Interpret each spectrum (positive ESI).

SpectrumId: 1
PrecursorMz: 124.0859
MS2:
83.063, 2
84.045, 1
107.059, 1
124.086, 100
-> The ion is C6H10N3+. This scan alone may not settle the call. Observed at 741 s.

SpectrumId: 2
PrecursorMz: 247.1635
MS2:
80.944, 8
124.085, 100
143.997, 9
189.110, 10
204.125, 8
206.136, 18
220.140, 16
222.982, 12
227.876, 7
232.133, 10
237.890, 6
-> Best ion formula, uncertain: C12H19N6+. This scan alone may not settle the call. Estimated probability 0.90. Observed at 744 s.
Peaks:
124.085 = C6H10N3+
189.110 = C10H13N4+ (C2H6N2 lost)
204.125 = C10H14N5+ (C2H5N lost)

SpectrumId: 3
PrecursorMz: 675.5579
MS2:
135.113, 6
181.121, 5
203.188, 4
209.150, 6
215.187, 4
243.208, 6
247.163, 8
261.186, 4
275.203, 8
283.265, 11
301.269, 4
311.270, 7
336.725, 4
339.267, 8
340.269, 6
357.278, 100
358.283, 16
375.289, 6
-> C42H75O6+; most likely C42H74O6 as [M+H]+. No structure assigned. Estimated probability 0.74. Observed at 749 s.
Peaks:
181.121 = C11H17O2+
209.150 = C13H21O2+
243.208 = C18H27+
301.269 = C18H37O3+
311.270 = C23H35+
339.267 = C24H35O+
357.278 = C24H37O2+
375.289 = C24H39O3+
Structure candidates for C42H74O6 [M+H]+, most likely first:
CCCCCCC(O)CCCCCCCCCCC(=O)OC1CCC2(C)C(CCC3C2CC(O)C2(C)C(C(C)CCC(=O)O)CCC32)C1 (in silico): 9%
CCCCCCC(O)CCCCCCCCCCC(=O)OC1CCC2(C)C(C1)CC(O)C1C2CCC2(C)C(C(C)CCC(=O)O)CCC12 (in silico): 6%
CCCCCCC(CCCCCCCCCCC(=O)O)OC(=O)CCC(C)C1CCC2C3CCC4CC(O)CCC4(C)C3CC(O)C12C (in silico): 3%
something else: 82%

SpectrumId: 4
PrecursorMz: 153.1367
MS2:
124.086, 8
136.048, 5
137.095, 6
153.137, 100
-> Best ion formula, uncertain: C9H17N2+. This scan alone may not settle the call. Observed at 755 s.

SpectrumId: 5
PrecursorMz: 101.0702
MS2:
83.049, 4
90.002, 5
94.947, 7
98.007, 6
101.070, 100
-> Best ion formula, uncertain: C4H9N2O+. This scan alone may not settle the call. Observed at 757 s.

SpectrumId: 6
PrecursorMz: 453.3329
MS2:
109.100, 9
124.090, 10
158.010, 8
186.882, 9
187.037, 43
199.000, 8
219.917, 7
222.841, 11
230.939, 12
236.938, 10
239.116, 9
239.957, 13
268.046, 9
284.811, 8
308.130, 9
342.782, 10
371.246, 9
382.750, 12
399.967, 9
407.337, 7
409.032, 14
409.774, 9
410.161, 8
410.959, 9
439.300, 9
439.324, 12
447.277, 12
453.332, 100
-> Best ion formula, uncertain: C30H45O3+. This scan alone may not settle the call. Observed at 763 s.

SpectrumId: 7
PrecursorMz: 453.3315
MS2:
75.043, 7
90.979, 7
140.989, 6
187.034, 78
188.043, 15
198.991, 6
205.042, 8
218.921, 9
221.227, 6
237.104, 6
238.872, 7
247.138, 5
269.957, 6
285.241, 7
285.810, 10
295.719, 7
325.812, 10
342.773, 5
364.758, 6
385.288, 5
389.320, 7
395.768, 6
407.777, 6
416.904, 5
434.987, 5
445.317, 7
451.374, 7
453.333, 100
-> Best ion formula, uncertain: C30H45O3+. This scan alone may not settle the call. Observed at 763 s.

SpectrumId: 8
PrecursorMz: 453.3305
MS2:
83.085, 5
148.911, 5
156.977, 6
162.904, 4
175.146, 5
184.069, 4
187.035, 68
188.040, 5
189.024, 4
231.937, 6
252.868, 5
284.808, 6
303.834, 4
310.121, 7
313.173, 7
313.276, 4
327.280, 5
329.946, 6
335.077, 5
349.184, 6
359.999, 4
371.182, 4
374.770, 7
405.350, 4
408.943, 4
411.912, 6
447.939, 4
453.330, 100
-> Best ion formula, uncertain: C30H45O3+. This scan alone may not settle the call. Observed at 765 s.

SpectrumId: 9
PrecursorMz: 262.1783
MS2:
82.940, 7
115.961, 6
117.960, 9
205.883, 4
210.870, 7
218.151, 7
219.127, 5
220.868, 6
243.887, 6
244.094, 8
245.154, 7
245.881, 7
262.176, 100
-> Best ion formula, uncertain: C16H24NO2+. This scan alone may not settle the call. Observed at 765 s.

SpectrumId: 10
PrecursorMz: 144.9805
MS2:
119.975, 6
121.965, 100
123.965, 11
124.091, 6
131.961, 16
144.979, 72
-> Likely inorganic or metal-containing ion. Estimated probability 0.80. Observed at 765 s.

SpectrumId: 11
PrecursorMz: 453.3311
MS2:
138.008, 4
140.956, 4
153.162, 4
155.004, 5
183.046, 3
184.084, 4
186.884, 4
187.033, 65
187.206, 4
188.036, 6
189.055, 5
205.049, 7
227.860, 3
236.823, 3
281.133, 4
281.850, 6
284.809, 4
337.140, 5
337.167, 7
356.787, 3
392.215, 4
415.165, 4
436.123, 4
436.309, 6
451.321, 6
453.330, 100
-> Best ion formula, uncertain: C30H45O3+. This scan alone may not settle the call. Observed at 766 s.

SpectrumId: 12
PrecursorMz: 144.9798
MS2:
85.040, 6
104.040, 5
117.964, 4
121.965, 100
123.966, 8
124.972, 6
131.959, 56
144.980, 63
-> Likely inorganic or metal-containing ion. Estimated probability 0.80. Observed at 767 s.

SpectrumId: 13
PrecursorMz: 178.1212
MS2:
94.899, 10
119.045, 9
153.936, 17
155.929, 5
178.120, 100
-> Best ion formula, uncertain: C11H16NO+. This scan alone may not settle the call. Observed at 767 s.

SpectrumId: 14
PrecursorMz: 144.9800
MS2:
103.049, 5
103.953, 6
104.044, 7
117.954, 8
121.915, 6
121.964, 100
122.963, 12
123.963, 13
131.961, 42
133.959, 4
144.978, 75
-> Likely inorganic or metal-containing ion. Estimated probability 0.80. Observed at 768 s.

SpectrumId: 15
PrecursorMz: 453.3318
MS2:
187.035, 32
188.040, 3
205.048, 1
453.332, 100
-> Best ion formula, uncertain: C30H45O3+. This scan alone may not settle the call. Observed at 769 s.

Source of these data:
Species: Mus musculus
MS platform: maXis
Study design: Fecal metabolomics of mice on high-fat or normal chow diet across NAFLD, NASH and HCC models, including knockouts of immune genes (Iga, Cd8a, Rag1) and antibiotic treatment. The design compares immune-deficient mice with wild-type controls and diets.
This injection: method: reverse phase C18, ESI positive, maXis Impact HD; extract: ethanol-water (9:1); treatment: normal chow diet; genotype: wild type; material: feces; time: 6 months; antibiotics: none; strain: C57Bl/6
Project: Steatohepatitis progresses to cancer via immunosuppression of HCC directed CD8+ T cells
